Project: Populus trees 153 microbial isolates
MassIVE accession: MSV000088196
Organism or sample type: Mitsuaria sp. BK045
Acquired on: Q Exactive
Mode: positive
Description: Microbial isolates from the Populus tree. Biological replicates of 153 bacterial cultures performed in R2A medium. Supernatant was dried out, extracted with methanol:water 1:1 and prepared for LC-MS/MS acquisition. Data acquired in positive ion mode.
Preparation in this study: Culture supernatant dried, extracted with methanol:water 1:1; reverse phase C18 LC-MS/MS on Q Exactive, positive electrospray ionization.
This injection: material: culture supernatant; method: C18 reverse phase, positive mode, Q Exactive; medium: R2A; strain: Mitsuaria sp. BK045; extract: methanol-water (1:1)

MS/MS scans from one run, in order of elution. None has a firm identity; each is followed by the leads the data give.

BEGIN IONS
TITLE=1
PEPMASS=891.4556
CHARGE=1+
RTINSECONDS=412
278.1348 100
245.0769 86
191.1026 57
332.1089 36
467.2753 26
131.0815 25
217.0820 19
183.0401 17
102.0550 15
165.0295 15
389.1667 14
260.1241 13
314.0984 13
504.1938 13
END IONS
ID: Fragments with one fitting formula: 131.0815 C5H11N2O2+, 102.0550 C4H8NO2+. Formula: undetermined. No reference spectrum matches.

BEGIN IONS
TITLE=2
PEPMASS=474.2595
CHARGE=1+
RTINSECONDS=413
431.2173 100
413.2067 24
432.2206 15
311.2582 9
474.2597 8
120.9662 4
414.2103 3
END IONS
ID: A weak lead: LPE 16:1, C21H42NO7P, [M+Na]+. Estimated probability 0.52.
Assigned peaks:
m/z 311.2582 C19H35O3+
m/z 413.2067 C19H35NaO6P+
m/z 431.2173 C19H37NaO7P+
m/z 474.2597 C21H42NNaO7P+ precursor

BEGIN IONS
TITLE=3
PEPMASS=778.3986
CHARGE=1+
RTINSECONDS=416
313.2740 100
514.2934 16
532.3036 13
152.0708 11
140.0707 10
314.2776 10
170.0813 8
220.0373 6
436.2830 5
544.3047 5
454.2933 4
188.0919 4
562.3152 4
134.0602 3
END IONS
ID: Fragments with one fitting formula: 170.0813 C8H12NO3+, 152.0708 C8H10NO2+, 140.0707 C7H10NO2+. Formula: undetermined. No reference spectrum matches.

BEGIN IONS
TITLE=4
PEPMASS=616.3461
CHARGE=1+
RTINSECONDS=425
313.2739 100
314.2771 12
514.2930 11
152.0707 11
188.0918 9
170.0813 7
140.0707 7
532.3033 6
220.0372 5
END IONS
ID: Ion C27H55NO12P+, likely [M+H]+ of C27H54NO12P; structure open. Estimated probability 0.89.
Assigned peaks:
m/z 140.0707 C7H10NO2+
m/z 152.0707 C8H10NO2+
m/z 170.0813 C8H12NO3+
m/z 188.0918 C8H14NO4+
m/z 220.0372 C7H11NO5P+
m/z 313.2739 C19H37O3+
m/z 514.2930 C26H45NO7P+
m/z 532.3033 C26H47NO8P+
Candidates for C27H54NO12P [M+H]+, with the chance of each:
0.41 CCCCCCCCCCCCCCCC(=O)OCC(O)COP(=O)(O)OCCNCC1(O)OCC(O)C(O)C1O
0.13 CCCCCCCCCCCCCCCC(=O)OC(CO)COP(=O)(O)OCCNCC1(O)OCC(O)C(O)C1O
0.46 something else

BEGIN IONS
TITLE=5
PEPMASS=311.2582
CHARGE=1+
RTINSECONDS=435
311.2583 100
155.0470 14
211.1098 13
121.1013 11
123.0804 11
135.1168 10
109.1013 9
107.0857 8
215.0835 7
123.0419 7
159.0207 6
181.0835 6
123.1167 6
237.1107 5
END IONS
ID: Composition C19H35O3+; not identified further. Estimated probability 1.00.
Assigned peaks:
m/z 107.0857 C8H11+
m/z 109.1013 C8H13+
m/z 121.1013 C9H13+
m/z 123.0804 C8H11O+
m/z 123.1167 C9H15+
m/z 135.1168 C10H15+
m/z 311.2583 C19H35O3+ precursor

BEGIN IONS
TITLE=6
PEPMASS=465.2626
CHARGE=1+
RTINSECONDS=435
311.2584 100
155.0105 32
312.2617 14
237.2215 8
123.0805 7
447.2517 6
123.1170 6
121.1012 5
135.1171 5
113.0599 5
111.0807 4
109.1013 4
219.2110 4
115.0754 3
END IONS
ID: A weak lead: LPG 16:1, C22H43O9P, [M+H-H2O]+. Estimated probability 0.69.
Assigned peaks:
m/z 111.0807 C7H11O+
m/z 113.0599 C6H9O2+
m/z 121.1012 C9H13+
m/z 123.0805 C8H11O+
m/z 123.1170 C9H15+
m/z 135.1171 C10H15+
m/z 155.0105 C3H8O5P+
m/z 237.2215 C16H29O+
m/z 311.2584 C19H35O3+
m/z 447.2517 C22H40O7P+

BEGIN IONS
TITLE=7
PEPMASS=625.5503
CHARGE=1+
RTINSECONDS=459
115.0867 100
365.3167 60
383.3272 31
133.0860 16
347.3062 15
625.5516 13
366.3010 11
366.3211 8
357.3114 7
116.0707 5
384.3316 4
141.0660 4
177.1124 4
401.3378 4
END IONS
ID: Ion C37H73N2O5+, likely [M+H]+ of C37H72N2O5; structure open. Likely class: Carboxylic acids and derivatives. Estimated probability 0.99.
Assigned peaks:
m/z 115.0867 C5H11N2O+
m/z 116.0707 C5H10NO2+
m/z 141.0660 C6H9N2O2+
m/z 357.3114 C20H41N2O3+
m/z 365.3167 C22H41N2O2+
m/z 366.3010 C22H40NO3+
m/z 383.3272 C22H43N2O3+
m/z 625.5516 C37H73N2O5+ precursor
Candidates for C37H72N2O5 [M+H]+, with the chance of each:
0.13 Ornithine-containing lipid, CC(C)CCCCCCCCCCCC(=O)OC(CCCCCCCCCCCC(C)C)CC(=O)NC(CCCN)C(=O)O
0.87 something else

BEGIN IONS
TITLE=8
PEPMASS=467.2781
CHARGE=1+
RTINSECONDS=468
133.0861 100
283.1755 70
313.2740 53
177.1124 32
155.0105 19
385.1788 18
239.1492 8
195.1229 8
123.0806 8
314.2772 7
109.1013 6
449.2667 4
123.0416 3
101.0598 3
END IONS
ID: Likely the lipid LPG 16:0 (C22H45O9P, [M+H-H2O]+). Estimated probability 0.76.
Assigned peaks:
m/z 109.1013 C8H13+
m/z 123.0806 C8H11O+
m/z 133.0861 C6H13O3+
m/z 155.0105 C3H8O5P+
m/z 177.1124 C8H17O4+
m/z 195.1229 C8H19O5+
m/z 313.2740 C19H37O3+
